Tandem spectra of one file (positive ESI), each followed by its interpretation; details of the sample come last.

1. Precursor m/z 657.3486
84.0816 5 [C5H10N+]; 98.0965 7 [C6H12N+]; 100.0766 5 [C5H10NO+]; 112.1120 20 [C7H14N+]; 119.0503 4; 129.1385 18 [C7H17N2+]
147.0441 100 [C9H7O2+]; 148.0473 9; 155.1200 8; 203.1176 10 [C12H15N2O+]; 204.1021 25 [C12H14NO2+]; 275.1749 12 [C16H23N2O2+]
522.2800 6 [C26H40N3O8+]; 537.2897 9 [C26H41N4O8+]; 657.3495 79 [precursor]
Annotation: Best ion formula, uncertain: C34H49N4O9+. RT = 1.5 min.
Possible structures for C34H48N4O9 [M+H]+ (probability): 0.11 O=C1CC(c2ccc(O)cc2)NCCCNCCCCN(C(=O)C=Cc2ccc(OC3OC(CO)C(O)C(O)C3O)cc2)CCCN1 (in silico); 0.03 O=C1CC(c2ccc(OC3OC(CO)C(O)C(O)C3O)cc2)NCCCNCCCCN(C(=O)C=Cc2ccc(O)cc2)CCCN1 (in silico); 0.86 not listed

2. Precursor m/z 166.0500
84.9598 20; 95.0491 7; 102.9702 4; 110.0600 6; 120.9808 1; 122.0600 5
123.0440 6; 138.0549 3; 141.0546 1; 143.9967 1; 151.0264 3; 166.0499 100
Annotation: Likely calcium adduct ion: CaC2H12N3O3+. RT = 1.6 min

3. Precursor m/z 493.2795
84.0810 9 [C5H10N+]; 98.0975 6 [C6H12N+]; 112.1123 24 [C7H14N+]; 124.0886 7; 129.1387 20 [C7H17N2+]; 147.0440 9 [C9H7O2+]
155.1182 15 [C8H15N2O+]; 198.1617 5; 204.1049 6; 212.1783 5; 229.2058 8; 240.1733 5
251.0745 8; 265.0900 8; 419.2018 3; 464.2530 10 [C27H34N3O4+ loss of CH3N]; 476.2645 6; 493.2809 100 [precursor]
Annotation: [M+H]+ of C28H36N4O4; a weak lead is O=C1C2c3cc(ccc3OC2c2ccc(O)cc2)C2CC(O)=NCCCN1CCCCNCCCN2 or something close to it. RT = 1.6 min.
Possible structures for C28H36N4O4 [M+H]+ (probability): 0.42 O=C1C2c3cc(ccc3OC2c2ccc(O)cc2)C2CC(O)=NCCCN1CCCCNCCCN2; 0.13 O=C1CC2NCCCNCCCCN(CCCN1)C(=O)C1c3c(cccc32)OC1c1ccc(O)cc1; 0.06 O=C1CC2NCCCNCCCCN(CCCN1)C(=O)C=Cc1ccc(O)c(c1)Oc1ccc2cc1; 0.39 not listed

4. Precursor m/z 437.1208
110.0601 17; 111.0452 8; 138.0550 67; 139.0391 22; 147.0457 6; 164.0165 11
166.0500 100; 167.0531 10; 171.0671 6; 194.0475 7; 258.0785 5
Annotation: Fragments with one fitting formula: 139.0391 C7H7O3+, 138.0550 C7H8NO2+, 110.0601 C6H8NO+. RT = 1.6 min

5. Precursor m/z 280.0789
75.0443 7 [C3H7O2+]; 83.0105 16 [C2H4NaO2+]; 152.0730 2; 160.0392 7 [C9H6NO2+]; 161.0449 7 [C6H9O5+]; 162.0527 5 [C7H9NNaO2+]
173.0085 7 [C6H5O6+]; 188.0319 28 [C8H7NNaO3+ loss of C3H8O3]; 189.0364 4; 192.0634 7 [C8H11NNaO3+ loss of C3H4O3]; 216.0268 4; 218.0428 15 [C9H9NNaO4+ loss of C2H6O2]
220.0591 3 [C9H11NNaO4+ loss of C2H4O2]; 240.0224 4; 248.0529 28 [C10H11NNaO5+ loss of CH4O]; 249.0583 5; 258.0299 4; 280.0787 100 [precursor]
Annotation: Best ion formula, uncertain: C11H15NNaO6+. A better scan would help confirm this. RT = 1.6 min

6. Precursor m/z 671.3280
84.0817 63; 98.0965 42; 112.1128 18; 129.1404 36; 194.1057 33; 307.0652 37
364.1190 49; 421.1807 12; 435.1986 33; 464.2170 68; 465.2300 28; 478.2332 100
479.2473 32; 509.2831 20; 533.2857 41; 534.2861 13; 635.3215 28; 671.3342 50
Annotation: Fragments with one fitting formula: 112.1128 C7H14N+, 98.0965 C6H12N+. RT = 1.6 min

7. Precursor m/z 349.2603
84.0810 23 [C5H10N+]; 98.0965 20 [C6H12N+]; 100.0757 20 [C5H10NO+]; 112.1121 63 [C7H14N+]; 113.1156 6; 129.1387 84 [C7H17N2+]
130.1437 9; 147.0442 24 [C9H7O2+]; 155.1180 24 [C8H15N2O+]; 169.1337 22 [C9H17N2O+]; 171.1494 13 [C9H19N2O+]; 179.1206 5
204.1021 65 [C12H14NO2+]; 205.1057 10; 214.1919 10 [C11H24N3O+]; 275.1751 48 [C16H23N2O2+ loss of C3H10N2]; 276.1834 11 [C16H24N2O2+•]; 349.2601 100 [precursor]
Annotation: Best ion formula, uncertain: C19H33N4O2+. RT = 1.6 min.
Possible structures for C19H32N4O2 [M+H]+ (probability): 0.09 8-(4-hydroxyphenyl)-1,5,9,13-tetrazacycloheptadecan-6-one, OC1=NCCCNCCCCNCCCNC(c2ccc(O)cc2)C1 (in silico); 0.04 8-(3-hydroxyphenyl)-1,5,9,13-tetrazacycloheptadecan-6-one, O=C1CC(c2cccc(O)c2)NCCCNCCCCNCCCN1; 0.03 NCCCNCCCCNCCCNC(=O)C=Cc1ccc(O)cc1 (in silico); 0.84 not listed

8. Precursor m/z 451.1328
85.0294 7 [C4H5O2+]; 110.0602 15 [C6H8NO+]; 122.0611 6 [C7H8NO+]; 123.0455 7; 127.0402 6; 138.0549 51 [C7H8NO2+]
145.0514 9; 163.0411 9; 166.0500 100 [C8H8NO3+]; 167.0535 13; 194.0478 6; 196.0633 7
230.0838 8; 238.0738 6; 258.0793 9; 285.0919 6 [C8H17N2O9+]; 359.0924 8
Annotation: Best ion formula, uncertain: C20H23N2O10+. This ion alone may not settle the call. RT = 1.6 min

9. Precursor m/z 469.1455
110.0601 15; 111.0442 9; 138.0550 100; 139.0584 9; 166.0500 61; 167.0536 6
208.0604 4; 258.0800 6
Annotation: Likely metal adduct ion. RT = 1.6 min

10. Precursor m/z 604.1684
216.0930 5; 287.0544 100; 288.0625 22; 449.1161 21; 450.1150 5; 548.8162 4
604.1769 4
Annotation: Candidate ion formulas, none certain: C28H30NO14+ 0.17. RT = 1.6 min

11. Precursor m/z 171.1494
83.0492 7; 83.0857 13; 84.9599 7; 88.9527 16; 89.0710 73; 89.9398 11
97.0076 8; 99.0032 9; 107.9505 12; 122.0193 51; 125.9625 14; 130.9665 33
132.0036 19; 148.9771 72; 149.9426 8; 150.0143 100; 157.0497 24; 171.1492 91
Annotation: Best ion formula, uncertain: C9H19N2O+. The call may need more than this one scan. Much of the strong signal is not assigned to this ion. RT = 1.7 min

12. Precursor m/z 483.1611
110.0600 22 [C6H8NO+]; 138.0550 100 [C7H8NO2+]; 139.0585 9; 152.0706 9 [C8H10NO2+]; 166.0499 46 [C8H8NO3+]; 196.0604 31 [C9H10NO4+]
203.0701 14 [C12H11O3+]; 208.0605 9 [C10H10NO4+]; 224.0553 12 [C10H10NO5+]; 230.0812 23 [C13H12NO3+]; 238.0710 20 [C11H12NO5+]; 258.0757 52 [C14H12NO4+]
259.0810 10; 271.0712 10 [C14H11N2O4+]; 290.1017 28 [C15H16NO5+]; 327.0604 10; 331.0924 9 [C16H15N2O6+]; 363.1188 9 [C17H19N2O7+]
Annotation: Best ion formula, uncertain: C21H27N2O11+. RT = 1.7 min

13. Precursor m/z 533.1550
130.0500 24 [C5H8NO3+]; 138.0550 16 [C7H8NO2+]; 162.0220 15 [C5H8NO3S+]; 166.0500 23 [C8H8NO3+]; 170.0270 14 [C7H8NO2S+]; 177.0329 87
179.0487 30; 196.0428 100 [C9H10NO2S+]; 197.0460 12; 198.0220 41 [C8H8NO3S+]; 210.0220 51 [C9H8NO3S+]; 231.0436 14
233.0592 13; 251.0482 32; 299.0691 28 [C12H15N2O5S+]; 337.0483 15 [C14H13N2O6S+]; 354.0757 17 [C14H16N3O6S+]; 458.1227 14 [C18H24N3O9S+ loss of C2H5NO2]
Annotation: Ion C20H29N4O11S+, likely [M+H]+ of C20H28N4O11S; structure open. RT = 1.7 min

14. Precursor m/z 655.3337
84.0809 7 [C5H10N+]; 112.1121 14 [C7H14N+]; 119.0492 15 [C8H7O+]; 120.0574 10 [C8H8O+•]; 121.0284 12 [C7H5O2+]; 129.1386 15 [C7H17N2+]
147.0441 47 [C9H7O2+]; 155.1179 25 [C8H15N2O+]; 204.1020 16 [C12H14NO2+]; 229.2025 10 [C11H25N4O+]; 251.0701 9 [C16H11O3+]; 265.0857 63 [C17H13O3+]
266.0892 11; 275.1751 7 [C16H23N2O2+]; 464.2539 10 [C27H34N3O4+]; 493.2804 19; 494.2841 8; 655.3338 100 [precursor]
Annotation: Ion C34H47N4O9+, likely [M+H]+ of C34H46N4O9; structure open. RT = 1.7 min

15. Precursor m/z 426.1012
163.0392 3 [C9H7O3+]; 185.0421 7 [C6H10NaO5+]; 203.0557 1 [C8H11O6+]; 246.0415 1; 264.0210 2; 264.0477 31 [C10H11NNaO6+]
265.0511 4; 411.0772 3; 426.1008 100 [precursor]
Annotation: Ion C16H21NNaO11+, likely [M+Na]+ of C16H21NO11; structure open. RT = 1.7 min.
Possible structures for C16H21NO11 [M+Na]+ (probability): 0.13 COc1ccc2c(c1OC)OC(OC1OC(CO)C(O)C(O)C1O)C(=O)N2O; 0.87 not listed

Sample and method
Sample origin: Zea mays
Acquired on: Q-Exactive
Preparation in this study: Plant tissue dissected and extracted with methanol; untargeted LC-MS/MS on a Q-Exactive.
Treatment: untreated control
Extract: methanol
Material: corn plant tissue
Dataset: Corn-Bacillus Interaction V
Tags: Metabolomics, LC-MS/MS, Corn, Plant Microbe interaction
